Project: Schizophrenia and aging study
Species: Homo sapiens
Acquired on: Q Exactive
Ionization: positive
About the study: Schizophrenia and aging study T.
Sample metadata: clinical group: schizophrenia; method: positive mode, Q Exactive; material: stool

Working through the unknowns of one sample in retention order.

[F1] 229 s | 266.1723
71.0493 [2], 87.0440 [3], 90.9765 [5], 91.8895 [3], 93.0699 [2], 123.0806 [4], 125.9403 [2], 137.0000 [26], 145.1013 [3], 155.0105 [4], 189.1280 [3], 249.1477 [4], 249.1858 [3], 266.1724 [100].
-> Ion formula probably C13H25NNaO3+. This scan alone may not settle the call.

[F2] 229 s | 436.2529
83.0856 [41] <C6H11+>, 97.1013 [28] <C7H13+>, 111.0804 [25] <C7H11O+>, 125.0963 [44] <C8H13O+>, 149.0597 [20] <C9H9O2+>, 157.0858 [23] <C8H13O3+>, 175.0966 [34] <C8H15O4+>, 189.1123 [27] <C9H17O4+>, 213.1124 [96] <C11H17O4+>, 227.1276 [100] <C12H19O4+>, 231.1226 [85] <C11H19O5+>, 245.1381 [79] <C12H21O5+>, 383.2068 [19] <C20H31O7+ (2 H2O + NH3 lost)>, 401.2168 [75] <C20H33O8+ (H2O + NH3 lost)>.
-> Ion formula probably C20H38NO9+.

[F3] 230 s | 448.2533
81.0702 [12] <C6H9+>, 95.0855 [11] <C7H11+>, 97.1013 [11] <C7H13+>, 123.0805 [37] <C8H11O+>, 125.0964 [21] <C8H13O+>, 141.0915 [11] <C8H13O2+>, 151.0757 [11] <C9H11O2+>, 171.1016 [9] <C9H15O3+>, 189.1125 [15] <C9H17O4+>, 227.1275 [100] <C12H19O4+>, 243.1228 [27] <C12H19O5+>, 245.1384 [30] <C12H21O5+>, 413.2167 [36] <C21H33O8+ (H2O + NH3 lost)>, 414.2195 [9].
-> Ion formula probably C21H38NO9+.

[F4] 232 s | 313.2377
67.0545 [14] <C5H7+>, 74.0967 [15], 81.0700 [15] <C6H9+>, 83.0856 [16] <C6H11+>, 90.9766 [17], 93.0698 [19] <C7H9+>, 99.0804 [14] <C6H11O+>, 109.0648 [14] <C7H9O+>, 109.1012 [23] <C8H13+>, 149.0598 [100] <C9H9O2+>, 149.1326 [15] <C11H17+>, 209.0597 [77], 211.0967 [20], 277.2164 [24] <C18H29O2+ (2 H2O lost)>.
-> C18H33O4+; most likely C18H32O4 as [M+H]+. No structure assigned.

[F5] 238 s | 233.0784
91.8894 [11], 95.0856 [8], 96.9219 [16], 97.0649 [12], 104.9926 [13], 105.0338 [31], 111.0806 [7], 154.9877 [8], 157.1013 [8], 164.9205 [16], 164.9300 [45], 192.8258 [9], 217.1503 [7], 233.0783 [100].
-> Reads as inorganic or metal-containing ion. This scan alone may not settle the call.

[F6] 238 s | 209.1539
71.0493 [11] <C4H7O+>, 80.9480 [12], 81.0700 [7] <C6H9+>, 93.0700 [7] <C7H9+>, 99.0440 [18] <C5H7O2+>, 105.0336 [53] <C7H5O+>, 107.0856 [7] <C8H11+>, 123.0806 [25] <C8H11O+ (C5H10O lost)>, 133.1014 [14] <C10H13+ (C3H8O2 lost)>, 146.0299 [12], 149.0598 [100], 151.1116 [13] <C10H15O+ (C3H6O lost)>, 153.0910 [8] <C9H13O2+ (C4H8 lost)>, 209.1537 [11] <C13H21O2+ (precursor)>.
-> Ion formula probably C13H21O2+.

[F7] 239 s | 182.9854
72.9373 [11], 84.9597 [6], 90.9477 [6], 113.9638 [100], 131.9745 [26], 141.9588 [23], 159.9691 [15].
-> Reads as inorganic or metal-containing ion.

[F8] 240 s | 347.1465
80.9480 [14], 81.0700 [7] <C6H9+>, 82.9449 [5], 90.9766 [6], 95.0855 [6] <C7H11+>, 97.0649 [6] <C6H9O+>, 99.0440 [7] <C5H7O2+>, 109.1012 [4] <C8H13+>, 123.0807 [12] <C8H11O+>, 125.0962 [4] <C8H13O+>, 141.0913 [8] <C8H13O2+>, 155.1061 [3] <C9H15O2+>, 249.1851 [5], 347.1464 [100] <C17H24NaO6+ (precursor)>.
-> Ion formula probably C17H24NaO6+.
